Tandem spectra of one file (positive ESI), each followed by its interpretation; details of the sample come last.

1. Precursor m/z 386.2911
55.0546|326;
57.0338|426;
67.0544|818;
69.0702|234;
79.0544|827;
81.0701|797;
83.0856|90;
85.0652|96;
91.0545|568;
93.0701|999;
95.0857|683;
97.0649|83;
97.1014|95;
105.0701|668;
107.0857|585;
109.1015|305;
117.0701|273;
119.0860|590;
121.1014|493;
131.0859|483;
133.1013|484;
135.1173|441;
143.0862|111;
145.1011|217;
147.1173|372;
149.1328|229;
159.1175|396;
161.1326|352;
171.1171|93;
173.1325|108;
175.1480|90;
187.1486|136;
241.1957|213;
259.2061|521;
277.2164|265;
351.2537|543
Tentatively the lipid MG 18:3;O (C21H36O5, [M+NH4]+). Confidence 0.56. tR 7.2 min.
Peak formulas, by exact mass: 351.2537 C21H35O4+ (H2O + NH3 lost); 277.2164 C18H29O2+; 259.2061 C18H27O+; 241.1957 C18H25+; 187.1486 C14H19+; 175.1480 C13H19+; 173.1325 C13H17+; 171.1171 C13H15+; 161.1326 C12H17+; 159.1175 C12H15+; 149.1328 C11H17+; 147.1173 C11H15+; 145.1011 C11H13+; 143.0862 C11H11+; 135.1173 C10H15+; 133.1013 C10H13+; 131.0859 C10H11+; 121.1014 C9H13+; 119.0860 C9H11+; 117.0701 C9H9+; 109.1015 C8H13+; 107.0857 C8H11+; 105.0701 C8H9+; 97.1014 C7H13+; 97.0649 C6H9O+; 95.0857 C7H11+; 93.0701 C7H9+; 91.0545 C7H7+; 85.0652 C5H9O+; 83.0856 C6H11+; 81.0701 C6H9+; 79.0544 C6H7+; 69.0702 C5H9+; 67.0544 C5H7+; 57.0338 C3H5O+; 55.0546 C4H7+

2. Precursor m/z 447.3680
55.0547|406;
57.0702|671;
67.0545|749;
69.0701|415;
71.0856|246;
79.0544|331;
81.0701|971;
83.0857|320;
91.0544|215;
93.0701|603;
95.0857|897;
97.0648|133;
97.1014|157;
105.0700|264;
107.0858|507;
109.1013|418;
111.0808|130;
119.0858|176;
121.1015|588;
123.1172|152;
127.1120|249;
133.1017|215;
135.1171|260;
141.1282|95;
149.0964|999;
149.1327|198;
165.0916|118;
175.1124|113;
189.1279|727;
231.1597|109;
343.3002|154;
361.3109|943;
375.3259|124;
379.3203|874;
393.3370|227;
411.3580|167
Best ion formula, uncertain: C25H51O6+. Confidence 0.56. tR 7.4 min.
Peak formulas, by exact mass: 393.3370 C25H45O3+ (3 H2O lost); 379.3203 C24H43O3+ (CH8O3 lost); 375.3259 C25H43O2+ (H8O4 lost); 361.3109 C24H41O2+ (CH10O4 lost); 343.3002 C24H39O+; 231.1597 C12H23O4+; 189.1279 C13H17O+; 175.1124 C12H15O+; 165.0916 C10H13O2+; 149.1327 C11H17+; 149.0964 C10H13O+; 141.1282 C9H17O+; 135.1171 C10H15+; 133.1017 C10H13+; 127.1120 C8H15O+; 123.1172 C9H15+; 121.1015 C9H13+; 119.0858 C9H11+; 111.0808 C7H11O+; 109.1013 C8H13+; 107.0858 C8H11+; 105.0700 C8H9+; 97.1014 C7H13+; 97.0648 C6H9O+; 95.0857 C7H11+; 93.0701 C7H9+; 91.0544 C7H7+; 83.0857 C6H11+; 81.0701 C6H9+; 79.0544 C6H7+; 71.0856 C5H11+; 69.0701 C5H9+; 67.0545 C5H7+; 57.0702 C4H9+; 55.0547 C4H7+

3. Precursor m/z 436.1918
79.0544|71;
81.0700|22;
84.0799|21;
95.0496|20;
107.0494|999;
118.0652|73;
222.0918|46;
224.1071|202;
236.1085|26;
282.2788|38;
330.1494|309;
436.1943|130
Best ion formula, uncertain: C29H26NO3+. Confidence 0.70. tR 7.4 min.
Possible structures for C29H25NO3 [M+H]+ (probability): Oc1ccccc1Cc1c(Cc2ccccc2O)n(Cc2ccccc2O)c2ccccc12: 46%; other: 54%
Peak formulas, by exact mass: 436.1943 C29H26NO3+ precursor; 330.1494 C22H20NO2+; 224.1071 C15H14NO+; 222.0918 C15H12NO+; 118.0652 C8H8N+; 107.0494 C7H7O+; 79.0544 C6H7+

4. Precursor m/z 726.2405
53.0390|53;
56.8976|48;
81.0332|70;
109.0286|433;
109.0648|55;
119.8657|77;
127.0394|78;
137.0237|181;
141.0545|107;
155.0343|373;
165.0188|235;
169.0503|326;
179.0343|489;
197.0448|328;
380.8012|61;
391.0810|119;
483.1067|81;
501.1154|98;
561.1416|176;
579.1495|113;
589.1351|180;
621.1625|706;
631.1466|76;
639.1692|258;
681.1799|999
Best ion formula, uncertain: C36H40NO15+. Confidence 0.67. tR 7.4 min.
Peak formulas, by exact mass: 681.1799 C34H33O15+ (C2H7N lost); 631.1466 C33H27O13+ (C3H13NO2 lost); 621.1625 C32H29O13+; 579.1495 C30H27O12+; 561.1416 C30H25O11+; 391.0810 C22H15O7+; 197.0448 C9H9O5+; 179.0343 C9H7O4+; 169.0503 C8H9O4+; 165.0188 C8H5O4+; 155.0343 C7H7O4+; 141.0545 C7H9O3+; 137.0237 C7H5O3+; 127.0394 C6H7O3+; 109.0648 C7H9O+; 109.0286 C6H5O2+; 81.0332 C5H5O+; 53.0390 C4H5+

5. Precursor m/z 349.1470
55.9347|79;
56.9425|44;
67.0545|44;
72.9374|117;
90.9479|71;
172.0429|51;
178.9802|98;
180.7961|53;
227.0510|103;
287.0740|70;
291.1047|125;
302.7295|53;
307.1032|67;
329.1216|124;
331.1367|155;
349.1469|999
Best ion formula, uncertain: C20H18FN4O+. tR 7.5 min.

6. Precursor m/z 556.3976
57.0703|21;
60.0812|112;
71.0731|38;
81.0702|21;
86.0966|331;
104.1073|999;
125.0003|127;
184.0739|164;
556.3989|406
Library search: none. Candidate ion formulas, none certain: C27H59NO8P+ (score 0.22, explains 96%). By mass alone: 104.1073 C5H14NO+, 86.0966 C5H12N+, 60.0812 C3H10N+. Often a marker: 104.1073 (choline); isomers are possible. tR 8.0 min.

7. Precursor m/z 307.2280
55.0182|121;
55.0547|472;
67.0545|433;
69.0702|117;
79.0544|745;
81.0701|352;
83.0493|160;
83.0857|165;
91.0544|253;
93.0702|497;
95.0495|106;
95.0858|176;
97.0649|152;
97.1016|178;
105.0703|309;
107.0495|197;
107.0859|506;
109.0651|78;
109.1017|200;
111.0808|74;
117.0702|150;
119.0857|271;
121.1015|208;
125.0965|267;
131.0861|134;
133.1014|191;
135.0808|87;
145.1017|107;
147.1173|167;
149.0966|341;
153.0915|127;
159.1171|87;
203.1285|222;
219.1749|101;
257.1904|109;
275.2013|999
Tentatively the lipid FA 18:4;O methyl ester (C19H30O3, [M+H]+). Confidence 0.51. tR 8.1 min.
Peak formulas, by exact mass: 275.2013 C18H27O2+ (CH4O lost); 257.1904 C18H25O+ (CH6O2 lost); 219.1749 C15H23O+ (C4H8O2 lost); 159.1171 C12H15+; 153.0915 C9H13O2+; 149.0966 C10H13O+; 147.1173 C11H15+; 145.1017 C11H13+; 135.0808 C9H11O+; 133.1014 C10H13+; 131.0861 C10H11+; 125.0965 C8H13O+; 121.1015 C9H13+; 119.0857 C9H11+; 117.0702 C9H9+; 111.0808 C7H11O+; 109.1017 C8H13+; 109.0651 C7H9O+; 107.0859 C8H11+; 107.0495 C7H7O+; 105.0703 C8H9+; 97.1016 C7H13+; 97.0649 C6H9O+; 95.0858 C7H11+; 95.0495 C6H7O+; 93.0702 C7H9+; 91.0544 C7H7+; 83.0857 C6H11+; 83.0493 C5H7O+; 81.0701 C6H9+; 79.0544 C6H7+; 69.0702 C5H9+; 67.0545 C5H7+; 55.0547 C4H7+; 55.0182 C3H3O+

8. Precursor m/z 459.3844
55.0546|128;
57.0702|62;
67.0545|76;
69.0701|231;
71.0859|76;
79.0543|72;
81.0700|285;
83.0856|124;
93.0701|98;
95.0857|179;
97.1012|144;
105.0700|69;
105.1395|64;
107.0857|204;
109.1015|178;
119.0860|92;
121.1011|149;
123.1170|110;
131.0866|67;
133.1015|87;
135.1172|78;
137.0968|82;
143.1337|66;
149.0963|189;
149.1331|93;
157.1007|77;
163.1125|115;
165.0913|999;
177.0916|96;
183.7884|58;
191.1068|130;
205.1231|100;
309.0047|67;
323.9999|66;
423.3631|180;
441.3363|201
Likely formula C30H50O3 ([M+H]+, ion C30H51O3+). Confidence 0.82. tR 8.6 min.
Possible structures for C30H50O3 [M+H]+ (probability): CC(=O)C(C)CCCC(C)CCCC(C)CCCC1(C)CCc2c(C)c(O)c(C)c(C)c2O1: 12%; other: 88%
Peak formulas, by exact mass: 423.3631 C30H47O+ (2 H2O lost); 205.1231 C13H17O2+; 191.1068 C12H15O2+; 177.0916 C11H13O2+; 165.0913 C10H13O2+; 163.1125 C11H15O+; 157.1007 C12H13+; 149.1331 C11H17+; 149.0963 C10H13O+; 137.0968 C9H13O+; 135.1172 C10H15+; 133.1015 C10H13+; 131.0866 C10H11+; 123.1170 C9H15+; 121.1011 C9H13+; 119.0860 C9H11+; 109.1015 C8H13+; 107.0857 C8H11+; 105.0700 C8H9+; 97.1012 C7H13+; 95.0857 C7H11+; 93.0701 C7H9+; 83.0856 C6H11+; 81.0700 C6H9+; 79.0543 C6H7+; 71.0859 C5H11+; 69.0701 C5H9+; 67.0545 C5H7+; 57.0702 C4H9+; 55.0546 C4H7+

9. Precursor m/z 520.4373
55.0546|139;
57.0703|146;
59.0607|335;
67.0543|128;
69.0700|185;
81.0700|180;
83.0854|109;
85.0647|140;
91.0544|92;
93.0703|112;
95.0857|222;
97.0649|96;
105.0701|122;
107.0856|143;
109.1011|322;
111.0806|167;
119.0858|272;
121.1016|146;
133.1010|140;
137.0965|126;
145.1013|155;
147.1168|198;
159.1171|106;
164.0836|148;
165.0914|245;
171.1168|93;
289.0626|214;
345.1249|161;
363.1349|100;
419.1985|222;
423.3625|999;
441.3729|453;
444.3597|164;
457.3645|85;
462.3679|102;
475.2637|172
Best ion formula, uncertain: C32H58NO4+. Confidence 0.69. tR 8.8 min.
Peak formulas, by exact mass: 444.3597 C29H48O3+•; 441.3729 C30H49O2+ (C2H9NO2 lost); 423.3625 C30H47O+ (C2H11NO3 lost); 171.1168 C13H15+; 165.0914 C10H13O2+; 164.0836 C10H12O2+•; 159.1171 C12H15+; 147.1168 C11H15+; 145.1013 C11H13+; 137.0965 C9H13O+; 133.1010 C10H13+; 121.1016 C9H13+; 119.0858 C9H11+; 111.0806 C7H11O+; 109.1011 C8H13+; 107.0856 C8H11+; 105.0701 C8H9+; 97.0649 C6H9O+; 95.0857 C7H11+; 93.0703 C7H9+; 91.0544 C7H7+; 85.0647 C5H9O+; 83.0854 C6H11+; 81.0700 C6H9+; 69.0700 C5H9+; 67.0543 C5H7+; 57.0703 C4H9+; 55.0546 C4H7+

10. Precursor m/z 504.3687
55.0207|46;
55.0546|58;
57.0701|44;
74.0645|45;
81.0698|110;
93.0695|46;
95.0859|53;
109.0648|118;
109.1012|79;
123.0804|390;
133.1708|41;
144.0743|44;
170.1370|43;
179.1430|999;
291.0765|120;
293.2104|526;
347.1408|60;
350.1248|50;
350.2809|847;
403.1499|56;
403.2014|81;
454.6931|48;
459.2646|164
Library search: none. Candidate ion formulas, none certain: C30H50NO5+ (score 0.52, explains 65%). If C30H50NO5+: peaks explained: 293.2104 C18H29O3+, 179.1430 C12H19O+, 123.0804 C8H11O+, 109.1012 C8H13+, 109.0648 C7H9O+, 95.0859 C7H11+, 93.0695 C7H9+, 81.0698 C6H9+, 57.0701 C4H9+, 55.0546 C4H7+. tR 9.1 min.

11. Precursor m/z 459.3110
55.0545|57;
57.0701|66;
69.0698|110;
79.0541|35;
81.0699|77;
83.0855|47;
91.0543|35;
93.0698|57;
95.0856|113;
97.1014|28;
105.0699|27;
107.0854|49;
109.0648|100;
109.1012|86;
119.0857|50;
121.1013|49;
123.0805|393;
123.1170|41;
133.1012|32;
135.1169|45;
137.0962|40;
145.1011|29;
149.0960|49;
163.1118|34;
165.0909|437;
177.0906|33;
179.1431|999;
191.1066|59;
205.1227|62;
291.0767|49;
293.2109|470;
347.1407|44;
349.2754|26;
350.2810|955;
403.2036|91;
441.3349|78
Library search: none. Candidate ion formulas, none certain: C28H43O5+ (score 0.67, explains 90%). If C28H43O5+: assigned ions: 293.2109 C18H29O3+, 205.1227 C13H17O2+, 191.1066 C12H15O2+, 179.1431 C12H19O+, 165.0909 C10H13O2+, 149.0960 C10H13O+, 137.0962 C9H13O+, 135.1169 C10H15+, 123.1170 C9H15+, 123.0805 C8H11O+, 121.1013 C9H13+, 119.0857 C9H11+, 109.1012 C8H13+, 109.0648 C7H9O+, 107.0854 C8H11+, 95.0856 C7H11+, 93.0698 C7H9+, 83.0855 C6H11+, 81.0699 C6H9+, 69.0698 C5H9+, 57.0701 C4H9+, 55.0545 C4H7+. tR 9.1 min.

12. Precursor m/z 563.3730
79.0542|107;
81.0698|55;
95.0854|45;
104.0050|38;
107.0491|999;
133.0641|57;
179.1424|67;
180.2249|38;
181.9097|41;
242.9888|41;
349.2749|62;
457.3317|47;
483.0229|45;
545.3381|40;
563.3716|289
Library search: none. No confident formula. By mass alone: 81.0698 C6H9+, 79.0542 C6H7+. tR 9.1 min.

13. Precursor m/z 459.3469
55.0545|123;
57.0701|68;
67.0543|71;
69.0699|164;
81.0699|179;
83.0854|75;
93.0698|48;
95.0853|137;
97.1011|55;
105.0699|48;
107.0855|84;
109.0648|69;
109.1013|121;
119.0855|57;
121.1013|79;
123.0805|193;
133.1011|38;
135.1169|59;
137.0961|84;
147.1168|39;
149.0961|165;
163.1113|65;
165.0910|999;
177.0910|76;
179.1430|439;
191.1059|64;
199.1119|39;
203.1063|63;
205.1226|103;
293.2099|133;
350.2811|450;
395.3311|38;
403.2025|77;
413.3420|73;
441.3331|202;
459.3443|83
Best ion formula, uncertain: C29H47O4+. Confidence 0.55. tR 9.2 min.
Peak formulas, by exact mass: 459.3443 C29H47O4+ precursor; 413.3420 C28H45O2+ (CH2O2 lost); 350.2811 C22H38O3+•; 205.1226 C13H17O2+; 203.1063 C13H15O2+; 179.1430 C12H19O+; 177.0910 C11H13O2+; 165.0910 C10H13O2+; 163.1113 C11H15O+; 149.0961 C10H13O+; 137.0961 C9H13O+; 135.1169 C10H15+; 123.0805 C8H11O+; 121.1013 C9H13+; 119.0855 C9H11+; 109.1013 C8H13+; 109.0648 C7H9O+; 107.0855 C8H11+; 105.0699 C8H9+; 97.1011 C7H13+; 95.0853 C7H11+; 93.0698 C7H9+; 83.0854 C6H11+; 81.0699 C6H9+; 69.0699 C5H9+; 67.0543 C5H7+; 57.0701 C4H9+; 55.0545 C4H7+

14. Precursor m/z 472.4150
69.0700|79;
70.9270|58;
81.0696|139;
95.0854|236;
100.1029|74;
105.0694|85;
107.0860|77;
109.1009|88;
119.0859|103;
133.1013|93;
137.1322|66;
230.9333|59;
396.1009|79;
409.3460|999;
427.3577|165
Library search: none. Candidate ion formulas, none certain: C31H54NO2+ (score 0.61, explains 81%). The first would be C31H53NO2 as [M+H]+. If C31H54NO2+: assigned ions: 427.3577 C29H47O2+, 409.3460 C29H45O+, 137.1322 C10H17+, 133.1013 C10H13+, 119.0859 C9H11+, 109.1009 C8H13+, 107.0860 C8H11+, 105.0694 C8H9+, 95.0854 C7H11+, 81.0696 C6H9+, 69.0700 C5H9+. Mass differences fit C2H7N to 427.3577. tR 9.3 min.

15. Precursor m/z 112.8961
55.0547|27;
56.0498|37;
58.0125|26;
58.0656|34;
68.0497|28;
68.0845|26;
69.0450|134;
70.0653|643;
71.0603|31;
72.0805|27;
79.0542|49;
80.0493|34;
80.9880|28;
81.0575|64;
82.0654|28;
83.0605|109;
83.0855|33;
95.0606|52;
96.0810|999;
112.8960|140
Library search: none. No confident formula. tR 9.9 min.

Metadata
Organism: Mus musculus
Mass spectrometer: Q Exactive
Data set: Undernourished Mouse Metabolomics Protein Restriction
Keywords: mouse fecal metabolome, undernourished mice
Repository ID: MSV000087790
